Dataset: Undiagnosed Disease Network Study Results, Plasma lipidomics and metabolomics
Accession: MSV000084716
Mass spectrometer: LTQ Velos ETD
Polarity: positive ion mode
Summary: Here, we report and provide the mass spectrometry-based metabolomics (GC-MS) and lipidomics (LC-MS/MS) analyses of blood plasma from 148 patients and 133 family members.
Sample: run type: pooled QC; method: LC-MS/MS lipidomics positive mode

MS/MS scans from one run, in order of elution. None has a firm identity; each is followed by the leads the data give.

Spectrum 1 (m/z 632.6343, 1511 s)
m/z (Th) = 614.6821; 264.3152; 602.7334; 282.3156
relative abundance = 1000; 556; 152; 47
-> Ion formula C42H82NO2+; adduct and structure open. A better scan would help confirm this. Some main peaks are unassigned, so the spectrum may be mixed.

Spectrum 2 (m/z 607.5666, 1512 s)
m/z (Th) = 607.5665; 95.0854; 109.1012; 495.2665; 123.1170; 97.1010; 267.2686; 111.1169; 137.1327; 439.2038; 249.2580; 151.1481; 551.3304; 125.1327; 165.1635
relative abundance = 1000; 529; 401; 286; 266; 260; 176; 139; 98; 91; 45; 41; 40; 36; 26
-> Ion C39H75O4+, likely [M+H-H2O]+ of C39H76O5; structure open. Class: Glycerolipids.
Peak assignments: 607.5665 C39H75O4+ precursor; 267.2686 C18H35O+; 249.2580 C18H33+; 165.1635 C12H21+; 151.1481 C11H19+; 137.1327 C10H17+; 125.1327 C9H17+; 123.1170 C9H15+; 111.1169 C8H15+; 109.1012 C8H13+; 97.1010 C7H13+; 95.0854 C7H11+

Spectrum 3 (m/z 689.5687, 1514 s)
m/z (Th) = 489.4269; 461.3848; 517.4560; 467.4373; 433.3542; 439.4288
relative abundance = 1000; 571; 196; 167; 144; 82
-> Ion formula probably C41H78NaO6+.
Peak assignments: 489.4269 C30H58NaO3+; 461.3848 C26H53O6+; 433.3542 C24H49O6+

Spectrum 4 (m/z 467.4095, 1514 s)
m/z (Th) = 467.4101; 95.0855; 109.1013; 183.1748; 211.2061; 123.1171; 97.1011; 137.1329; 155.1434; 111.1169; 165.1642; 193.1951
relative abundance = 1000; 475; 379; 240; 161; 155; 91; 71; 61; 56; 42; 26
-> Ion formula probably C29H55O4+. Class: Glycerolipids.
Peak assignments: 467.4101 C29H55O4+ precursor; 211.2061 C14H27O+; 193.1951 C14H25+; 183.1748 C12H23O+; 165.1642 C12H21+; 155.1434 C10H19O+; 137.1329 C10H17+; 123.1171 C9H15+; 111.1169 C8H15+; 109.1013 C8H13+; 97.1011 C7H13+; 95.0855 C7H11+

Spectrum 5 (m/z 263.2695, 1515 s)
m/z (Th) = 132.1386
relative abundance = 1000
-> Ion formula probably C14H35N2O2+.
Peak assignments: 132.1386 C7H18NO+ loss of C7H17NO

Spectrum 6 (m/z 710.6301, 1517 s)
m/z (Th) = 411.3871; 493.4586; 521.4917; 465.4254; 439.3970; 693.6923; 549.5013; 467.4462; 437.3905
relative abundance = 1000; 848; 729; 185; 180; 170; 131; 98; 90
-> Ion formula C43H84NO6+; adduct and structure open. A better scan would help confirm this.

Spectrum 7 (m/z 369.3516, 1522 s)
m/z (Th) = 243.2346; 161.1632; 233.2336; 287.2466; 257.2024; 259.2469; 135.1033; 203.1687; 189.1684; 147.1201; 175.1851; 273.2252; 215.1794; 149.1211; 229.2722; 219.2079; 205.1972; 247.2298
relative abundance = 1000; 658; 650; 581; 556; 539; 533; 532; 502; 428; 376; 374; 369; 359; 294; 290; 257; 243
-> Ion formula probably C27H45+. A better scan would help confirm this. Some main peaks are unassigned, so the spectrum may be mixed.

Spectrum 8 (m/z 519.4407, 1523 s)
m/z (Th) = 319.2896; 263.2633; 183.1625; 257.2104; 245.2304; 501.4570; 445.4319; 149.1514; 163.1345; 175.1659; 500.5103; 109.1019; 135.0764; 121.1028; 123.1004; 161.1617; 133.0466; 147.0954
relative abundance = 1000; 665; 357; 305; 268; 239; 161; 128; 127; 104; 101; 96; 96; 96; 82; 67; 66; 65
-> Ion formula probably C33H59O4+. A better scan would help confirm this. Some main peaks are unassigned, so the spectrum may be mixed.

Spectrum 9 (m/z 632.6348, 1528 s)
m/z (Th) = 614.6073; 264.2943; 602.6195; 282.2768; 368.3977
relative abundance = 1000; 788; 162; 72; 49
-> Ion formula probably C42H82NO2+. A better scan would help confirm this. Some main peaks are unassigned, so the spectrum may be mixed.

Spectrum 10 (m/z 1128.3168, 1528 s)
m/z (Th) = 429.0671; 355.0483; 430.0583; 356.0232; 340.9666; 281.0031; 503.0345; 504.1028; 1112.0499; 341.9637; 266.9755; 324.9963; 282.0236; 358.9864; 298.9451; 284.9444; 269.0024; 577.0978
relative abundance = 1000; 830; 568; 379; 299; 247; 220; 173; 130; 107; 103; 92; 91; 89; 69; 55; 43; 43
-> Likely siloxane background ion. A better scan would help confirm this.

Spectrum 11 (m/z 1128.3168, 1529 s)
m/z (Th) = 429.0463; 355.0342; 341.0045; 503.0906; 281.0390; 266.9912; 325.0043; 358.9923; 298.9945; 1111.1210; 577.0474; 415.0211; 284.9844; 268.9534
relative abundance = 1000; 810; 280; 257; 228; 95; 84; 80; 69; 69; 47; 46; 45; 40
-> Likely siloxane background ion. A better scan would help confirm this.

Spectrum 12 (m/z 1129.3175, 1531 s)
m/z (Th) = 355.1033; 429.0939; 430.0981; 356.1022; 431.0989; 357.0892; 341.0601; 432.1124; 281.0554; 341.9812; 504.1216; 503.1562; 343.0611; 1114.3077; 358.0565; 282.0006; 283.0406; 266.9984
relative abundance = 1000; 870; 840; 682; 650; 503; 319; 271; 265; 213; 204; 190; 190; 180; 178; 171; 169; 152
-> Likely siloxane background ion. A better scan would help confirm this.

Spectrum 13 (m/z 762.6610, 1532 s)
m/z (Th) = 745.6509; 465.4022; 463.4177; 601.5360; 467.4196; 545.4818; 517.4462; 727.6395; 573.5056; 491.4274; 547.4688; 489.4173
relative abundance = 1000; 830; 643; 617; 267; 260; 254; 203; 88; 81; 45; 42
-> Ion formula C47H88NO6+; adduct and structure open.

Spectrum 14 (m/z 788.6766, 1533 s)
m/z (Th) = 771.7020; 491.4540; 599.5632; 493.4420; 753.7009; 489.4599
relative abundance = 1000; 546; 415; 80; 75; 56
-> Ion formula C49H90NO6+; adduct and structure open. A better scan would help confirm this. Some main peaks are unassigned, so the spectrum may be mixed.

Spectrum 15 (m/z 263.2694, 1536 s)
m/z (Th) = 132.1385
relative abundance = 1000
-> Ion formula probably C14H35N2O2+.
Peak assignments: 132.1385 C7H18NO+ loss of C7H17NO

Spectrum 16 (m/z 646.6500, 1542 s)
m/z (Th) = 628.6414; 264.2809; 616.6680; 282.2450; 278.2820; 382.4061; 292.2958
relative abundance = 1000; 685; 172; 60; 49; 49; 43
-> Tentatively the lipid Cer 43:1;O2 (C43H85NO3, [M+H-H2O]+). A better scan would help confirm this.
Peak assignments: 628.6414 C43H82NO+ loss of H2O; 382.4061 C25H52NO+

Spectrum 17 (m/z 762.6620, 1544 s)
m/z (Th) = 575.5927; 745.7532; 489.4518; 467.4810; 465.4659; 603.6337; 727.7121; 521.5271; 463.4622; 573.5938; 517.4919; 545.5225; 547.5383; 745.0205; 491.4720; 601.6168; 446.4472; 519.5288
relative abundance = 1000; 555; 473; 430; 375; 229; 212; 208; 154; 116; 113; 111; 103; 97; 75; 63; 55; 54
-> Ion formula probably C47H88NO6+.

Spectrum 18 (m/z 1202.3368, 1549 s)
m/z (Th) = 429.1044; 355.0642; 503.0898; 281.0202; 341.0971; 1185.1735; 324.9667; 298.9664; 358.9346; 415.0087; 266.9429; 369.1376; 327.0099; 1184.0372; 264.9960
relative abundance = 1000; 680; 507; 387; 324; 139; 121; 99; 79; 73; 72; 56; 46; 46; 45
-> Likely siloxane background ion. A better scan would help confirm this.

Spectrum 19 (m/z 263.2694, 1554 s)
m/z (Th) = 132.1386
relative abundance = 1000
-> Ion formula probably C14H35N2O2+.
Peak assignments: 132.1386 C7H18NO+ loss of C7H17NO

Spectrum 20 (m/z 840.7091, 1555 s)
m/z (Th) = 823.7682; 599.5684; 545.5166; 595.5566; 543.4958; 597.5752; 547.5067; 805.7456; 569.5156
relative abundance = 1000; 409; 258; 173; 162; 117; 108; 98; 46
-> Ion formula probably C53H94NO6+. Some main peaks are unassigned, so the spectrum may be mixed.

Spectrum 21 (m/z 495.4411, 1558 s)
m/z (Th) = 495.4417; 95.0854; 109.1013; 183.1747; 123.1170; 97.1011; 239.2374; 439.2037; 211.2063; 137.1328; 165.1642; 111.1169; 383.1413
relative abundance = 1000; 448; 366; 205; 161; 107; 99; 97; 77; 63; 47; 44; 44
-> Ion formula probably C31H59O4+.
Peak assignments: 495.4417 C31H59O4+ precursor; 239.2374 C16H31O+; 211.2063 C14H27O+; 183.1747 C12H23O+; 165.1642 C12H21+; 137.1328 C10H17+; 123.1170 C9H15+; 111.1169 C8H15+; 109.1013 C8H13+; 97.1011 C7H13+; 95.0854 C7H11+

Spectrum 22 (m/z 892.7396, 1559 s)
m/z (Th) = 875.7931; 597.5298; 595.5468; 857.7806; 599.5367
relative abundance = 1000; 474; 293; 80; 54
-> Ion formula probably C57H98NO6+. Some main peaks are unassigned, so the spectrum may be mixed.

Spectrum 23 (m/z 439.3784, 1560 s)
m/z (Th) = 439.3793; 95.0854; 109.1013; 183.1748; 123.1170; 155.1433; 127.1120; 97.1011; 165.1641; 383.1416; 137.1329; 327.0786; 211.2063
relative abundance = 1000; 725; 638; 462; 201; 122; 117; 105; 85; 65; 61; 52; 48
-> Ion formula probably C27H51O4+.
Peak assignments: 439.3793 C27H51O4+ precursor; 211.2063 C14H27O+; 183.1748 C12H23O+; 165.1641 C12H21+; 155.1433 C10H19O+; 137.1329 C10H17+; 127.1120 C8H15O+; 123.1170 C9H15+; 109.1013 C8H13+; 97.1011 C7H13+; 95.0854 C7H11+

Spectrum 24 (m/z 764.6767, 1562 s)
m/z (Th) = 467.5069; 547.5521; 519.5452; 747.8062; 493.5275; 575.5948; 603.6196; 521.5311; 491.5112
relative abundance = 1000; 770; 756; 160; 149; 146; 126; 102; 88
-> Ion formula probably C47H90NO6+.

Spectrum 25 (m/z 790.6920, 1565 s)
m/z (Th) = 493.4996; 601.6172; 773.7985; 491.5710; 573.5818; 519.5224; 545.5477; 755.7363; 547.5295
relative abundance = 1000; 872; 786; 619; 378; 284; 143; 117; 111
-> Ion formula C49H92NO6+; adduct and structure open. A better scan would help confirm this.
